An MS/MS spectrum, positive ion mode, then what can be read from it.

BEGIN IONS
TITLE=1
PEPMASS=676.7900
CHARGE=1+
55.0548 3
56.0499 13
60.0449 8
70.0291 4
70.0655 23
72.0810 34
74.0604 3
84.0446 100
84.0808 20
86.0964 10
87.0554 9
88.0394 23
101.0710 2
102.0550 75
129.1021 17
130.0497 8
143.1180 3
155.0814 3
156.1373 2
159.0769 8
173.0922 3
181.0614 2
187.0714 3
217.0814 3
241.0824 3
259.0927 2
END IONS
By mass alone: 159.0769 C6H11N2O3+, 130.0497 C5H8NO3+, 129.1021 C6H13N2O+, 102.0550 C4H8NO2+, 88.0394 C3H6NO2+, 87.0554 C3H7N2O+, 86.0964 C5H12N+, 84.0808 C5H10N+, 84.0446 C4H6NO+, 72.0810 C4H10N+, 70.0655 C4H8N+, 60.0449 C2H6NO+, 56.0499 C3H6N+. No confident formula. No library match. Observed at 2.8 min.

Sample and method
Organism or sample type: Mus musculus
MS platform: Q Exactive
Preparation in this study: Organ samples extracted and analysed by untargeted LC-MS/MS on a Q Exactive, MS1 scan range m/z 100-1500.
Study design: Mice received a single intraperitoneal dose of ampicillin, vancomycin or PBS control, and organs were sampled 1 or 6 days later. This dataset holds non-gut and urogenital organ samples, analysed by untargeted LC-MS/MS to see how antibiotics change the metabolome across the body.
Sex: female
Material: thymus
Title: ABX 3D Mouse Plates 22-28
MassIVE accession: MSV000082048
